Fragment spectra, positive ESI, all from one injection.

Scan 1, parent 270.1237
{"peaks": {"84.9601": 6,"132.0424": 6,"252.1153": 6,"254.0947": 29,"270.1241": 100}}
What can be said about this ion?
Ion formula probably C15H16N3O2+. Elutes at 449 s.

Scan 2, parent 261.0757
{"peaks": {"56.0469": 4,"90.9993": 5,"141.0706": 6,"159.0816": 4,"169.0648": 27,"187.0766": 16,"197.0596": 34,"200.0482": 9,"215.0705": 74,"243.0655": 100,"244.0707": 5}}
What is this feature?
Ion C14H13O5+, likely [M+H]+ of C14H12O5; structure open. Confidence 0.84. Elutes at 457 s.
Annotated peaks: m/z 243.0655 C14H11O4+ (loss of H2O); m/z 215.0705 C13H11O3+ (loss of CH2O2); m/z 197.0596 C13H9O2+ (loss of CH2O2 + H2O); m/z 187.0766 C12H11O2+ (loss of C2H2O3); m/z 169.0648 C12H9O+ (loss of C2H4O4); m/z 159.0816 C11H11O+; m/z 141.0706 C11H9+
Candidates for C14H12O5 [M+H]+, with the chance of each: 0.15 O=C1CC(O)Cc2cc3cc(O)cc(O)c3c(O)c21 (in silico); 0.06 CC1Cc2cc3cc(O)cc(O)c3c(O)c2C(=O)O1; 0.04 Lambertellol A, CC1=CC2(CC(=O)c3c(O)cccc3C2O)OC1=O; 0.75 not listed

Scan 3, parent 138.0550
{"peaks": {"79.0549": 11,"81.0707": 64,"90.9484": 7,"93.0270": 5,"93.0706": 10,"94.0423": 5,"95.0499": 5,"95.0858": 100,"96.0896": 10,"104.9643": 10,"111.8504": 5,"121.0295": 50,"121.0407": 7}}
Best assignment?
Composition C7H8NO2+; not identified further. Some main peaks are unassigned, so the spectrum may be mixed. Elutes at 460 s.

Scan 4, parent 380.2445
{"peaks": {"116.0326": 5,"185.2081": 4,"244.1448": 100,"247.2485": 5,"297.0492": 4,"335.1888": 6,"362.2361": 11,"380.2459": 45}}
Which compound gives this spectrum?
Ion formula probably C22H30N5O+. Confidence 0.52. Elutes at 461 s.
Annotated peaks: m/z 380.2459 precursor; m/z 362.2361 C22H28N5+ (loss of H2O); m/z 244.1448 C14H18N3O+

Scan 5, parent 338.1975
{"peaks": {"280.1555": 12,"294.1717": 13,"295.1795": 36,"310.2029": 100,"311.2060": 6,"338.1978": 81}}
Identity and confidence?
Losses from the precursor: CO to 310.2029. Candidate ion formulas, none certain: C18H28NO5+, score 0.28. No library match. Elutes at 461 s.

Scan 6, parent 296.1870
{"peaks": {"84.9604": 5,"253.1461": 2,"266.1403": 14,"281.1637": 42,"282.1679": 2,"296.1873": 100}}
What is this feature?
Ion C17H22N5+, likely [M+H]+ of C17H21N5; structure open. Confidence 0.83. Elutes at 472 s.
Annotated peaks: m/z 296.1873 precursor; m/z 281.1637 C16H19N5+•; m/z 266.1403 C15H16N5+ (loss of C2H6); m/z 253.1461 C15H17N4+ (loss of C2H5N)

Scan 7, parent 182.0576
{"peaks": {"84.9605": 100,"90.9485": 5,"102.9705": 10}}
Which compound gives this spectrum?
Composition C10H9NNaO+; not identified further. This ion alone may not settle the call. Some main peaks are unassigned, so the spectrum may be mixed. Elutes at 482 s.

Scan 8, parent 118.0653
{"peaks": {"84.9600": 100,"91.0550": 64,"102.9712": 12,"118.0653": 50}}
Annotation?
Composition C8H8N+; not identified further. Elutes at 483 s.

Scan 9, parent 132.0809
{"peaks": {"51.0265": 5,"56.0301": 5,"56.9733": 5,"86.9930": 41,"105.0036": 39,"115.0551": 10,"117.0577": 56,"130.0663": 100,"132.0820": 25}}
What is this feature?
Composition C9H10N+; not identified further. May be an in-source fragment. Elutes at 484 s.

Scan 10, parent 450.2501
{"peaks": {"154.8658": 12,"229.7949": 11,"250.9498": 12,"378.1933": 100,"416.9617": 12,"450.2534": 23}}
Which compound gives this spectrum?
Ion formula probably C25H32N5O3+. Confidence 0.70. Elutes at 487 s.
Annotated peaks: m/z 450.2534 precursor; m/z 378.1933 C21H24N5O2+ (loss of C4H8O)

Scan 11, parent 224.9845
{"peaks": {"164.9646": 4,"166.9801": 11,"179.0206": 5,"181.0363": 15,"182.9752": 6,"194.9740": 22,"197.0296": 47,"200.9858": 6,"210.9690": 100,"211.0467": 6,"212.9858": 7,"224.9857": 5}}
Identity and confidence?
Likely inorganic or metal-containing ion. Confidence 0.65. Elutes at 492 s.

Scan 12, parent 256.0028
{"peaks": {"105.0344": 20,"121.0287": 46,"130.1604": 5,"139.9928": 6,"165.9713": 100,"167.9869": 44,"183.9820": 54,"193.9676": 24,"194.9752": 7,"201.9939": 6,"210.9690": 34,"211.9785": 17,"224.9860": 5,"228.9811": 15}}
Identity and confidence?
Likely iron adduct ion: FeC9H12O5+. Confidence 0.81. Elutes at 493 s.

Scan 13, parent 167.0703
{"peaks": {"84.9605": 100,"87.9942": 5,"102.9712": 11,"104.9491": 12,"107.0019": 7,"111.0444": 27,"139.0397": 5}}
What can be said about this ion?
Ion formula probably C9H11O3+. This spectrum alone may not be enough to confirm it. Some main peaks are unassigned, so the spectrum may be mixed. Elutes at 497 s.

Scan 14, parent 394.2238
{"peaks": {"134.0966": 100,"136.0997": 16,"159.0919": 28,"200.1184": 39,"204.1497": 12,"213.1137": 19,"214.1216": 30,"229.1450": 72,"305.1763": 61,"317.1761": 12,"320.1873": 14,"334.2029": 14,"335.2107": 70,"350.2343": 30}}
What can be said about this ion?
Ion C22H28N5O2+, likely [M+H]+ of C22H27N5O2; structure open. Confidence 0.77. Elutes at 510 s.
Annotated peaks: m/z 350.2343 C21H28N5+ (loss of CO2); m/z 335.2107 C20H25N5+•; m/z 334.2029 C20H24N5+ (loss of C2H4O2); m/z 320.1873 C19H22N5+ (loss of C3H6O2); m/z 317.1761 C20H21N4+ (loss of C2H7NO2); m/z 305.1763 C19H21N4+ (loss of C3H7NO2); m/z 229.1450 C13H17N4+; m/z 214.1216 C12H14N4+•; m/z 213.1137 C12H13N4+; m/z 204.1497 C12H18N3+; m/z 200.1184 C12H14N3+; m/z 159.0919 C10H11N2+; m/z 134.0966 C9H12N+

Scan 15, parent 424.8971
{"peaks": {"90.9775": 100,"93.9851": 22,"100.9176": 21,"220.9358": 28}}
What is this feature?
Likely inorganic or metal-containing ion. Confidence 0.65. Elutes at 514 s.

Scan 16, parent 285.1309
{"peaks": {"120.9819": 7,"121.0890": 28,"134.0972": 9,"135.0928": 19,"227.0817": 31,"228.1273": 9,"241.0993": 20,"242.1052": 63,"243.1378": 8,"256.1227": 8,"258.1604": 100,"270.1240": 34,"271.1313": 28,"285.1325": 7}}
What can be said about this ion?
Ion formula probably C12H22NaO6+. A better scan would help confirm this. Some main peaks are unassigned, so the spectrum may be mixed. Elutes at 520 s.

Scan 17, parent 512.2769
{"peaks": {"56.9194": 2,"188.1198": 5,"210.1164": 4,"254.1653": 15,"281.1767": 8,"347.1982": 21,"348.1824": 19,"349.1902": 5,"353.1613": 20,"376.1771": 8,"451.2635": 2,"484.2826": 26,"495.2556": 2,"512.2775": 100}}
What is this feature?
Ion formula probably C29H34N7O2+. Confidence 0.60. Elutes at 521 s.
Annotated peaks: m/z 512.2775 precursor; m/z 484.2826 C28H34N7O+ (loss of CO); m/z 376.1771 C21H22N5O2+; m/z 353.1613 C17H19N7O2+•; m/z 349.1902 C20H23N5O+•; m/z 348.1824 C20H22N5O+; m/z 347.1982 C20H23N6+; m/z 281.1767 C17H21N4+; m/z 254.1653 C16H20N3+; m/z 210.1164 C14H14N2+•; m/z 188.1198 C13H16O+•

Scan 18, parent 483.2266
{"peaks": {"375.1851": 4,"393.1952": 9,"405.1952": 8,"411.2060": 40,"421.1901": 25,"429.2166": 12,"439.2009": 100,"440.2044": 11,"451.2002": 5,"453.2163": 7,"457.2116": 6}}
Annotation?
Candidate ion formulas, none certain: C21H39O10S+, score 0.09. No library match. Elutes at 529 s.

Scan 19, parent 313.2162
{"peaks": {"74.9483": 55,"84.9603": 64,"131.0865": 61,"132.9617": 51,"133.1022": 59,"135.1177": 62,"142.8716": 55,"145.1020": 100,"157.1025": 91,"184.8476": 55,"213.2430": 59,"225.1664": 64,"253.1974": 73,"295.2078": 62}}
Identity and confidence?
Composition C21H29O2+; not identified further. Elutes at 530 s.

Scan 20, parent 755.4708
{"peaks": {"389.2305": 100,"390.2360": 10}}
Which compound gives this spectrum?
Ion formula probably C42H68NaO10+. Confidence 0.52. Elutes at 530 s.
Annotated peaks: m/z 389.2305 C21H34NaO5+

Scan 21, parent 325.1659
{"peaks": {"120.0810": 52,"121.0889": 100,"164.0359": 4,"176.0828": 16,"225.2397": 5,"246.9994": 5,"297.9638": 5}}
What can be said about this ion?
Ion C18H21N4O2+, likely [M+H]+ of C18H20N4O2; structure open. Confidence 0.82. Elutes at 532 s.
Annotated peaks: m/z 176.0828 C9H10N3O+; m/z 121.0889 C8H11N+•; m/z 120.0810 C8H10N+

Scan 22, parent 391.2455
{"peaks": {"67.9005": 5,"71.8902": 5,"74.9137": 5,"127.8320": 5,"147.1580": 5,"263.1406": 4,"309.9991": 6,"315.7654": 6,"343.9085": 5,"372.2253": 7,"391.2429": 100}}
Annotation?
Ion formula probably C21H36NaO5+. Elutes at 555 s.

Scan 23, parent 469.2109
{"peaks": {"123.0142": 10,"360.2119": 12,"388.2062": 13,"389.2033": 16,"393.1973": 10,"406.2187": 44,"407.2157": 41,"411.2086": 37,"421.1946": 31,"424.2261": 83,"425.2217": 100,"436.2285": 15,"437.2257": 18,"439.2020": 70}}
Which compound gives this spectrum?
Losses from the precursor: CH2O to 439.2020, CO2 to 425.2217. No formula scored well. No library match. Elutes at 557 s.

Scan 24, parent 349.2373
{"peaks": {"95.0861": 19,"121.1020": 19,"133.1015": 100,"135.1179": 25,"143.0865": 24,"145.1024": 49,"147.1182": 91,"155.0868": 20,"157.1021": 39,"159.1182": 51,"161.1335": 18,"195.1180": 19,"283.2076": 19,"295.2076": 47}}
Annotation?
Likely Alfadolone, CC12CC(=O)C3C(CCC4CC(O)CCC43C)C1CCC2C(=O)CO or a close isomer (C21H32O4, [M+H]+). Confidence 0.80. Elutes at 558 s.
Annotated peaks: m/z 161.1335 C12H17+; m/z 159.1182 C12H15+; m/z 157.1021 C12H13+; m/z 155.0868 C12H11+; m/z 147.1182 C11H15+; m/z 145.1024 C11H13+; m/z 143.0865 C11H11+; m/z 135.1179 C10H15+; m/z 133.1015 C10H13+; m/z 121.1020 C9H13+; m/z 95.0861 C7H11+
Candidates for C21H32O4 [M+H]+, with the chance of each: 0.44 Alfadolone, CC12CC(=O)C3C(CCC4CC(O)CCC43C)C1CCC2C(=O)CO; 0.22 17alpha,21-Dihydroxypregnenolone, CC12CCC(O)CC1=CCC1C2CCC2(C)C1CCC2(O)C(=O)CO; 0.08 CC12CCC(O)CC1=CCC1C2CCC23COC(O)(CO)C2CCC13; 0.08 CC12CC=CCC1CCC1C2C(O)CC2(C)C1CCC2(O)C(=O)CO; 0.05 16alpha,17alpha-dihydroxypregnenolone, CC(=O)C1(O)C(O)CC2C3CC=C4CC(O)CCC4(C)C3CCC21C; 0.13 not listed

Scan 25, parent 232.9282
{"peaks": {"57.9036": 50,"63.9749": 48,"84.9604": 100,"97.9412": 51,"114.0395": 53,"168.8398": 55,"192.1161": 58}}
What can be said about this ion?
Likely inorganic or metal-containing ion. Confidence 0.65. Elutes at 727 s.

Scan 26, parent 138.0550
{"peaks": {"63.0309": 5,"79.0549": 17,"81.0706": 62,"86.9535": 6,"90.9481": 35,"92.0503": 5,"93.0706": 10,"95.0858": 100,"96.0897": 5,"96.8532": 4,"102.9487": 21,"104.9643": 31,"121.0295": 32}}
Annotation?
Composition C7H8NO2+; not identified further. Some main peaks are unassigned, so the spectrum may be mixed. Elutes at 743 s.

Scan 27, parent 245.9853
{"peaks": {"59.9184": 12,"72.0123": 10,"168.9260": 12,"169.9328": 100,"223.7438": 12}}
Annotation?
Likely inorganic or metal-containing ion. Confidence 0.65. Elutes at 759 s.

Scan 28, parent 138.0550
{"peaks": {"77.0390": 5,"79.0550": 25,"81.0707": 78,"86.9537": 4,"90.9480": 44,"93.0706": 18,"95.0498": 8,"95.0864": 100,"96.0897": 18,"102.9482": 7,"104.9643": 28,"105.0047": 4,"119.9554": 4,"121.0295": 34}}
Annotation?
Composition C7H8NO2+; not identified further. Some main peaks are unassigned, so the spectrum may be mixed. Elutes at 774 s.

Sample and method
Acquired on: Thermo Fusion
Sample metadata: material: metabolite standards; run type: standard
Project: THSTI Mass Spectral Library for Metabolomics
Keywords: metabolomics, standards
